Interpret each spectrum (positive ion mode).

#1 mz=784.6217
79.0543(5%) C6H7+;
81.0700(20%) C6H9+;
83.0856(18%) C6H11+;
85.1012(4%) C6H13+;
93.0698(9%) C7H9+;
95.0855(24%) C7H11+;
97.0648(5%) C6H9O+;
97.1012(15%) C7H13+;
107.0855(6%) C8H11+;
109.1012(14%) C8H13+;
111.1167(6%) C8H15+;
121.1011(14%);
123.1182(4%);
135.1166(10%);
149.1327(5%) C11H17+;
184.0733(13%) C5H15NO4P+;
265.2518(3%);
308.2941(4%);
311.2575(4%);
337.2736(11%) C21H37O3+;
339.2894(100%) C21H39O3+;
340.2930(24%);
348.3625(11%) C24H46N+;
446.3396(27%) C24H49NO4P+;
447.3443(12%);
448.3531(4%);
643.6011(4%) C43H79O3+ loss of C2H8NO4P;
645.6168(4%)
Call: C45H87NO7P+; most likely C45H86NO7P as [M+H]+. No structure assigned. Likely class: Glycerophospholipids. Eluted at 7.9 min.

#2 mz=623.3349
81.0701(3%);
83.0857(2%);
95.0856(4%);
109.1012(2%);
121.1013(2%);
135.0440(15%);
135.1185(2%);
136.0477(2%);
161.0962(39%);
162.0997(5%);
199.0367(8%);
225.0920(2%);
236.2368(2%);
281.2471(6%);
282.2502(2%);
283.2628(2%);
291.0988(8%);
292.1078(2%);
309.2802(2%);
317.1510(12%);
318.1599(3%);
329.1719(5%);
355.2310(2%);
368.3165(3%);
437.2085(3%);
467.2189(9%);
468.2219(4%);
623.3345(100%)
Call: Fragments with one fitting formula: 109.1012 C8H13+, 95.0856 C7H11+, 81.0701 C6H9+. Eluted at 8.0 min.

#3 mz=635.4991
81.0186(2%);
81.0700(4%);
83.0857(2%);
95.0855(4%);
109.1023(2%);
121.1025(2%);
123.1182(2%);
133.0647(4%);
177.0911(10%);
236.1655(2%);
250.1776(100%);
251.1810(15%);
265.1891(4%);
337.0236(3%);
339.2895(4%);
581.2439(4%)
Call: Ranked ion formulas (unconfirmed): C37H67N2O6+ (score 0.24, explains 80%). Eluted at 8.0 min.

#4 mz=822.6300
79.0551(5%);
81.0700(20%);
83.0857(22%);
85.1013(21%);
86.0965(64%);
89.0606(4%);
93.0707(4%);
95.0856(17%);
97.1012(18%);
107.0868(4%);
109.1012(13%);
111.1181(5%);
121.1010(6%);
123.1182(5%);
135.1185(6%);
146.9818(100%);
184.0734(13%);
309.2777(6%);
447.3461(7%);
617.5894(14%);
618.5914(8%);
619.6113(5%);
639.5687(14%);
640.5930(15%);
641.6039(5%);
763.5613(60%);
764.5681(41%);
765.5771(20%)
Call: Fragments with one fitting formula: 109.1012 C8H13+, 97.1012 C7H13+, 95.0856 C7H11+, 86.0965 C5H12N+, 85.1013 C6H13+, 83.0857 C6H11+, 81.0700 C6H9+. Eluted at 8.3 min.

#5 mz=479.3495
81.0702(9%) C6H9+;
83.0856(7%) C6H11+;
85.0285(30%) C4H5O2+;
95.0854(8%) C7H11+;
109.1013(6%) C8H13+;
173.0941(7%) C10H14NaO+;
241.1570(7%) C15H22NaO+;
245.1516(8%) C14H22NaO2+;
259.1709(7%) C17H23O2+;
297.2176(8%) C19H30NaO+ loss of C11H18O2;
309.1867(7%);
311.1978(34%) C19H28NaO2+ loss of C11H20O;
311.2932(14%) C20H39O2+ loss of C10H9NaO;
312.2064(8%) C19H29NaO2+•;
312.2988(6%);
313.2132(9%) C19H30NaO2+ loss of C11H18O;
327.2350(15%);
329.2440(6%) C20H34NaO2+ loss of C10H14O;
379.2607(39%) C24H36NaO2+ loss of C6H12O;
380.2633(11%);
381.2757(8%) C24H38NaO2+ loss of C6H10O;
393.2767(9%);
447.3225(23%) C29H44NaO2+ loss of CH4O;
448.3268(10%);
461.3387(53%) C30H46NaO2+ loss of H2O;
462.3414(20%);
463.3523(8%);
479.3484(100%) C30H48NaO3+ (precursor)
Call: C30H48NaO3+; most likely C30H48O3 as [M+Na]+. No structure assigned. This ion alone may not settle the call. Eluted at 8.3 min.

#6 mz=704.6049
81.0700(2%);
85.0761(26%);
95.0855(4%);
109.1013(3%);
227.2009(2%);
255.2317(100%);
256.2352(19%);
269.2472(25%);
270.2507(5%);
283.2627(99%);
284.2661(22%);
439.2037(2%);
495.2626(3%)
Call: Ranked ion formulas (unconfirmed): C40H82NO8+ (score 0.33, explains 63%). Fragments with one fitting formula: 85.0761 C4H9N2+. Eluted at 8.4 min.

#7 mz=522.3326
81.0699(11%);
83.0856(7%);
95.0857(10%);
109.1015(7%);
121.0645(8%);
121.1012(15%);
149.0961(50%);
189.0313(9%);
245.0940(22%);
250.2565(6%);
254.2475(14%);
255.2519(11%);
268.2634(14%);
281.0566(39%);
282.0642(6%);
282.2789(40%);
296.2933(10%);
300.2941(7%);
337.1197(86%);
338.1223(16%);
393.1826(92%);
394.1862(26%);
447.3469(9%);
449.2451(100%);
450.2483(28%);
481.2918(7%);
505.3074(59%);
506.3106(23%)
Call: Ranked ion formulas (unconfirmed): C31H44N3O4+ (score 0.69, explains 84%). If C31H44N3O4+: peaks explained: 505.3074 C31H41N2O4+, 449.2451 C27H33N2O4+, 393.1826 C23H25N2O4+, 337.1197 C19H17N2O4+, 296.2933 C19H38NO+, 282.2789 C18H36NO+, 281.0566 C15H9N2O4+, 268.2634 C17H34NO+, 254.2475 C16H32NO+, 149.0961 C10H13O+, 121.0645 C8H9O+, 109.1015 C8H13+, 95.0857 C7H11+, 83.0856 C6H11+, 81.0699 C6H9+. Losses from the precursor: NH3 to 505.3074. Eluted at 8.4 min.

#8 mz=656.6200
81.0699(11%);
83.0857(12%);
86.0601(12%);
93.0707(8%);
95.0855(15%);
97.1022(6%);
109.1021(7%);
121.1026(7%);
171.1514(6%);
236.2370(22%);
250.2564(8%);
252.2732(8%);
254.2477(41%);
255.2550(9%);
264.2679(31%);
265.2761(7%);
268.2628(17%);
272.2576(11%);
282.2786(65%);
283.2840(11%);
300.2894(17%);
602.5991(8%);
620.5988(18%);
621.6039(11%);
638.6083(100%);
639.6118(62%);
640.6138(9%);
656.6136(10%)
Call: Losses from the precursor: H2O to 638.6083, 2 H2O to 620.5988. Fragments with one fitting formula: 109.1021 C8H13+, 97.1022 C7H13+, 95.0855 C7H11+, 93.0707 C7H9+, 86.0601 C4H8NO+, 83.0857 C6H11+, 81.0699 C6H9+. Eluted at 8.5 min.

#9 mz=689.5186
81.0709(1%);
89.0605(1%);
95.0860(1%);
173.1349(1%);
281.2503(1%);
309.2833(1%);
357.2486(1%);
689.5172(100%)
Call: Ion formula C36H74NaO10+; adduct and structure open. This ion alone may not settle the call. Eluted at 8.5 min.

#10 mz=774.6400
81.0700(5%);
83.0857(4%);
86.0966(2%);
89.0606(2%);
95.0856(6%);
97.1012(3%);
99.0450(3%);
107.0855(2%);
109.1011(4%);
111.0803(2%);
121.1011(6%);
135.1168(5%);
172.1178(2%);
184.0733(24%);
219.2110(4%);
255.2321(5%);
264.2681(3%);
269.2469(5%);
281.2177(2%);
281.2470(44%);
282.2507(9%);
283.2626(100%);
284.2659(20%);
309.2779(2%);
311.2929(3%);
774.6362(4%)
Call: Fragments with one fitting formula: 95.0856 C7H11+, 81.0700 C6H9+. Eluted at 8.6 min.

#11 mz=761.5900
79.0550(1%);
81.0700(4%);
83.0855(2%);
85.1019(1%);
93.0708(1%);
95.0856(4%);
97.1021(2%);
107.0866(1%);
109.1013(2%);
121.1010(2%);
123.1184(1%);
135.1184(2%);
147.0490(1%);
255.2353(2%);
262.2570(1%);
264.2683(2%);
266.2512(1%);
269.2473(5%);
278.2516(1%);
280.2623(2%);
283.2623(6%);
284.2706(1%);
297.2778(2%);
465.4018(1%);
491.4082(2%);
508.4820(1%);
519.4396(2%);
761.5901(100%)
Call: Fragments with one fitting formula: 109.1013 C8H13+, 107.0866 C8H11+, 97.1021 C7H13+, 95.0856 C7H11+, 93.0708 C7H9+, 85.1019 C6H13+, 83.0855 C6H11+, 81.0700 C6H9+, 79.0550 C6H7+. Eluted at 8.7 min.

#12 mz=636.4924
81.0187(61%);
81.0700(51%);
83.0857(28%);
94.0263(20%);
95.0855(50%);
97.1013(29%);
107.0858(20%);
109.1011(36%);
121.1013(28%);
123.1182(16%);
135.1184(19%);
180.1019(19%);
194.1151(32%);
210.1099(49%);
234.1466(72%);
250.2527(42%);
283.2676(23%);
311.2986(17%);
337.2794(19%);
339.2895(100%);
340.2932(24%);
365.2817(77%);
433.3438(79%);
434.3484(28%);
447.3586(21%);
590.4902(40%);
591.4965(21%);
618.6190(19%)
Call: Ranked ion formulas (unconfirmed): C36H66N3O6+ (score 0.19, explains 93%). Losses from the precursor: CH2O2 to 590.4902. Fragments with one fitting formula: 109.1011 C8H13+, 107.0858 C8H11+, 97.1013 C7H13+, 95.0855 C7H11+, 83.0857 C6H11+, 81.0700 C6H9+. Eluted at 8.8 min.

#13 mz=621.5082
81.0701(3%) C6H9+;
83.0856(1%) C6H11+;
85.0761(2%);
85.1020(1%) C6H13+;
93.0708(1%) C7H9+;
95.0856(2%) C7H11+;
97.1021(1%) C7H13+;
107.0857(1%) C8H11+;
109.1012(1%) C8H13+;
121.1011(2%);
123.1182(1%);
135.1169(2%);
137.1339(1%);
147.1187(1%);
149.1341(1%);
224.2404(1%);
236.2372(6%);
237.2438(1%);
250.2566(1%);
254.2508(1%);
264.2682(1%);
281.2470(3%) C18H33O2+;
311.2564(2%) C19H35O3+;
368.3168(1%);
447.3555(1%);
621.5071(100%) C38H69O6+ (precursor)
Call: Tentative composition C38H69O6+. Eluted at 8.9 min.

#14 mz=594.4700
81.0702(12%) C6H9+;
83.0858(8%) C6H11+;
85.1020(3%);
91.0543(100%) C7H7+;
92.0577(7%);
93.0709(4%) C7H9+;
95.0856(13%) C7H11+;
97.1021(6%) C7H13+;
107.0868(4%);
109.1012(10%) C8H13+;
115.0754(23%) C6H11O2+;
117.0911(7%) C6H13O2+;
119.0871(8%);
121.1027(7%);
123.1182(5%);
131.0858(8%) C10H11+;
133.1026(4%);
135.1172(9%);
250.2571(4%);
264.2727(4%);
269.2473(63%) C17H33O2+;
270.2513(13%);
282.2826(4%);
295.2668(4%);
310.3093(7%) C20H40NO+;
311.2585(12%) C19H35O3+;
340.3637(4%);
447.3553(6%)
Call: Tentative composition C33H65NNaO6+. This ion alone may not settle the call. Eluted at 9.0 min.

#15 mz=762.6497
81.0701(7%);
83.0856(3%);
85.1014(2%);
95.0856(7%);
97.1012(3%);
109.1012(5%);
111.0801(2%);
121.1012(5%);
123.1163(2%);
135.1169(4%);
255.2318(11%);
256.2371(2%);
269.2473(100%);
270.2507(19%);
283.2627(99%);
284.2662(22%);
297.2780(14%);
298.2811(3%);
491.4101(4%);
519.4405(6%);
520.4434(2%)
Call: Fragments with one fitting formula: 109.1012 C8H13+, 95.0856 C7H11+, 81.0701 C6H9+. Eluted at 9.0 min.

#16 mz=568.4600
81.0701(9%) C6H9+;
83.0857(4%) C6H11+;
85.1014(3%);
91.0543(100%) C7H7+;
92.0576(8%);
95.0856(12%) C7H11+;
97.0649(2%);
97.1013(5%) C7H13+;
107.0857(2%);
109.1014(7%) C8H13+;
115.0754(17%) C6H11O2+;
117.0911(5%) C6H13O2+;
119.0855(6%) C9H11+;
121.1016(5%);
123.1168(4%);
131.0855(5%) C10H11+;
133.1017(2%);
135.1167(3%);
264.2679(3%);
269.2473(49%) C17H33O2+;
270.2508(10%);
282.2787(5%) C18H36NO+;
283.2269(3%);
300.2887(5%) C18H38NO2+;
311.2582(3%);
312.3236(4%);
447.3459(3%);
535.4366(3%)
Call: C33H62NO6+; most likely C33H58O6 as [M+NH4]+. No structure assigned. Likely class: Benzene and substituted derivatives. Eluted at 9.0 min.
Candidates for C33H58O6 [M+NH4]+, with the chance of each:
- CCCCCCCCCCCCCC(=O)OCC(C)OCC(C)OCC(C)OCC(C)OCc1ccccc1 (in silico) (0.07)
- CCCCCCCCCCCCCC(=O)OC(C)COC(C)COC(C)COC(C)COCc1ccccc1 (in silico) (0.03)
- none of these (0.90)

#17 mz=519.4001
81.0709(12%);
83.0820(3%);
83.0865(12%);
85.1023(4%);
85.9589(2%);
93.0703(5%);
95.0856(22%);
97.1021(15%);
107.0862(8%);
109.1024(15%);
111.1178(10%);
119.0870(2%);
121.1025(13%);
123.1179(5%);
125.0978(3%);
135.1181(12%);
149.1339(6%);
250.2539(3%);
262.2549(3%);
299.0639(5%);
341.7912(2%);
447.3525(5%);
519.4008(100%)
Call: Fragments with one fitting formula: 111.1178 C8H15+, 107.0862 C8H11+, 97.1021 C7H13+, 95.0856 C7H11+, 93.0703 C7H9+, 85.1023 C6H13+, 83.0865 C6H11+, 81.0709 C6H9+. Eluted at 9.1 min.

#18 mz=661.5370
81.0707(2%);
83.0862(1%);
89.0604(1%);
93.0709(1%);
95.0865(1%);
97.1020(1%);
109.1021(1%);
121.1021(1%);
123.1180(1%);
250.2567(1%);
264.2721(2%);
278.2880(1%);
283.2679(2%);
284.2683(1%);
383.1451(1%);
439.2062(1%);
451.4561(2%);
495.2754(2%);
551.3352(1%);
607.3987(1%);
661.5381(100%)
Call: Fragments with one fitting formula: 109.1021 C8H13+, 97.1020 C7H13+, 95.0865 C7H11+, 93.0709 C7H9+, 89.0604 C4H9O2+, 83.0862 C6H11+, 81.0707 C6H9+. Often a marker: 89.0604 (polyethylene glycol unit); isomers are possible. Eluted at 9.4 min.

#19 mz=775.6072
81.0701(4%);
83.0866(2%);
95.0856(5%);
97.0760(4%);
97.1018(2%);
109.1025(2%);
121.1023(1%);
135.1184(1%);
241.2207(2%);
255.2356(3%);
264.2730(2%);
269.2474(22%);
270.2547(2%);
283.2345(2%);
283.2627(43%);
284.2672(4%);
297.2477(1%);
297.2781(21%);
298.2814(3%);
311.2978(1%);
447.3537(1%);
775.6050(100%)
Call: Fragments with one fitting formula: 97.0760 C5H9N2+, 95.0856 C7H11+, 81.0701 C6H9+. Eluted at 9.5 min.

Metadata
Listed for the study as a whole: Homo sapiens, Propionibacterium acnes
MS platform: Q Exactive
Preparation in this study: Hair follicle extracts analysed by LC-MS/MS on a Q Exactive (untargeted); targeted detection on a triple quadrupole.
Title: hair follicles propimycin detection
Repository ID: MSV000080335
